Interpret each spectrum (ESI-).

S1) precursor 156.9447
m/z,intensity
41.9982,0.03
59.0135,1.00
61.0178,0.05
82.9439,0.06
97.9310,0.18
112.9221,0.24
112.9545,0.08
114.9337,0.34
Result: Probably not a sample metabolite as such: nickel adduct ion, NiC5H2NNa-. Confidence 0.86. The spectrum may be mixed. Eluted at 157 s. CE 35.

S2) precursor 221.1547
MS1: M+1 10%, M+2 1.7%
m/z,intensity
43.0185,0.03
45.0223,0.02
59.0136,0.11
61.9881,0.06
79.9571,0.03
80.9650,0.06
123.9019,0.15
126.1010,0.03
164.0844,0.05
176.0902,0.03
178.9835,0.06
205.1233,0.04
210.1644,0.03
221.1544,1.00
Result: The ion is C14H21O2-. Eluted at 160 s. CE 35.

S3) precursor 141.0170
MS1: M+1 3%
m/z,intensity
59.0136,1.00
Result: The ion is C4H6NaO4-. This ion alone may not settle the call. Confidence 0.97. Eluted at 160 s. CE 35.
Peak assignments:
  59.0136 C2H3O2- (C2H3NaO2 lost)

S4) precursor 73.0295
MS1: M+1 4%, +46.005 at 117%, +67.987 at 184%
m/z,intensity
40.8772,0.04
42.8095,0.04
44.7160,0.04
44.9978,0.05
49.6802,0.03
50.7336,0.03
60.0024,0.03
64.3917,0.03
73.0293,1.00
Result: The ion is C3H5O2-. Eluted at 162 s. CE 35.

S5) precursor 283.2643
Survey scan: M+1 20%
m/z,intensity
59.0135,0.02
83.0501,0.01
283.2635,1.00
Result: Ion C18H35O2-, likely [M-H]- of C18H36O2; structure open. A better scan would help confirm this. Confidence 0.71. Eluted at 164 s. CE 35.
Chance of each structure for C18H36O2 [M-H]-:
  Palmityl acetate, CCCCCCCCCCCCCCCCOC(C)=O (31%)
  something else (69%)
Peak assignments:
  283.2635 precursor
  83.0501 C5H7O-
  59.0135 C2H3O2-

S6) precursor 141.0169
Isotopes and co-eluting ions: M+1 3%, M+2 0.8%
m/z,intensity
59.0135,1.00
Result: Probably not a sample metabolite as such: salt cluster ion, C4H6O4Na-. A better scan would help confirm this. Confidence 0.95. Eluted at 165 s. CE 35.

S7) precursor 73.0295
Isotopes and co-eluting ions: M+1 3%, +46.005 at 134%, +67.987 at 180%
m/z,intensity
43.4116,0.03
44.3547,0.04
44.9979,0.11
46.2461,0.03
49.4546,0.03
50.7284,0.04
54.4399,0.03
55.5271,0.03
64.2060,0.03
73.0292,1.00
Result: The ion is C3H5O2-. A better scan would help confirm this. Eluted at 166 s. CE 35.

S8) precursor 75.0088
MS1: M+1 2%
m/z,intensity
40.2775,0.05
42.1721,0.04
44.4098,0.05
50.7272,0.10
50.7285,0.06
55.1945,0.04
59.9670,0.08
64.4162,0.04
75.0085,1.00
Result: The ion is C2H3O3-. A better scan would help confirm this. Eluted at 167 s. CE 35.

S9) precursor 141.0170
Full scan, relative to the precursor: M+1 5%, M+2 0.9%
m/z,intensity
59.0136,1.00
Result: Probably not a sample metabolite as such: salt cluster ion, C4H6O4Na-. Confidence 0.97. Eluted at 170 s. CE 35.

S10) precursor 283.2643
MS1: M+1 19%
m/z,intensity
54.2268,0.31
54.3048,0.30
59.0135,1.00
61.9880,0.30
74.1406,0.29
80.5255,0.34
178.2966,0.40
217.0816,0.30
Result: The ion is C18H35O2-. Much of the strong signal is not assigned to this ion. Eluted at 170 s. CE 35.

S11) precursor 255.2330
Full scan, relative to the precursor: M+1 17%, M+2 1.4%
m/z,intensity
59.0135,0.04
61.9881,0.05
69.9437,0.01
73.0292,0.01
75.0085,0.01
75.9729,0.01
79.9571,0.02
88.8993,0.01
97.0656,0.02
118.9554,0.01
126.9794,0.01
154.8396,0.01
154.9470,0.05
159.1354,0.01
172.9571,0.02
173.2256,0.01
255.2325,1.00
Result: The ion is C16H31O2-. Eluted at 171 s. CE 35.

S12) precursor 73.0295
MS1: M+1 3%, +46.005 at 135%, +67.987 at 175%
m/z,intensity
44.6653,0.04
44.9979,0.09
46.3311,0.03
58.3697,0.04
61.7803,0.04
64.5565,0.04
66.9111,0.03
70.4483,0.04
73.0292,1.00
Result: The ion is C3H5O2-. Eluted at 171 s. CE 35.

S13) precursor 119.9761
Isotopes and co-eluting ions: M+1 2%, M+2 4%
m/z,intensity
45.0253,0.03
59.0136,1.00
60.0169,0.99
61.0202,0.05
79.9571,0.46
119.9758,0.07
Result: Tentative composition C2H2NO3S-. Much of the strong signal is not assigned to this ion. Eluted at 172 s. CE 35.

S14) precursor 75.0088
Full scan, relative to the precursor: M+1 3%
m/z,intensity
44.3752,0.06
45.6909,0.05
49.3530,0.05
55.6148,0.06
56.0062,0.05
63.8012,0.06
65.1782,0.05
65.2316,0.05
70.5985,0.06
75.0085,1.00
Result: The ion is C2H3O3-. A better scan would help confirm this. Eluted at 172 s. CE 35.

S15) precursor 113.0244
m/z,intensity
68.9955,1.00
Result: Ion C5H5O3-, likely [M-H]- of C5H6O3; structure open. Much of the strong signal is not assigned to this ion. The spectrum may be mixed. Eluted at 174 s. CE 35.

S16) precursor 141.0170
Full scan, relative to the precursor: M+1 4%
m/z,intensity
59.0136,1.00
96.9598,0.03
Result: Probably not a sample metabolite as such: salt cluster ion, C4H6O4Na-. A better scan would help confirm this. Confidence 0.95. Eluted at 175 s. CE 35.

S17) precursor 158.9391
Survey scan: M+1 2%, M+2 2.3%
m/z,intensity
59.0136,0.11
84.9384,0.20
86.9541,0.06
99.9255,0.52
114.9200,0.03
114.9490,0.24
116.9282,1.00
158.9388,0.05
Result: Likely inorganic or metal-containing ion. Confidence 0.80. Eluted at 175 s. CE 35.

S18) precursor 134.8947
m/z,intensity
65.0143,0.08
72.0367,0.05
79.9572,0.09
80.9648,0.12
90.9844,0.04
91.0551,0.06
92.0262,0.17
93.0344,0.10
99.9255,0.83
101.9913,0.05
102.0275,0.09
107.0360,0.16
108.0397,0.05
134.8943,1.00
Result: Unknown. Eluted at 176 s. CE 35.

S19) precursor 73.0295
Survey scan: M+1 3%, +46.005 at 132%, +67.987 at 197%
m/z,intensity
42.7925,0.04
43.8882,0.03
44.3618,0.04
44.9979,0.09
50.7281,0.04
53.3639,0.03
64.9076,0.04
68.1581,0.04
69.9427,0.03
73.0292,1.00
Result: The ion is C3H5O2-. Eluted at 176 s. CE 35.

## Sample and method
Organism or sample type: Homo sapiens
Mass spectrometer: Thermo Orbitrap Fusion Lumos Tribrid
Preparation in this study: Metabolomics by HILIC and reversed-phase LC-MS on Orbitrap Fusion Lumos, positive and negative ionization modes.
Method: HILIC negative mode
Material: CAR-T cells
Treatment: rapamycin (mTOR inhibitor)
Health: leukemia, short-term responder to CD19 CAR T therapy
Sample: outcome: Short term responders
Dataset: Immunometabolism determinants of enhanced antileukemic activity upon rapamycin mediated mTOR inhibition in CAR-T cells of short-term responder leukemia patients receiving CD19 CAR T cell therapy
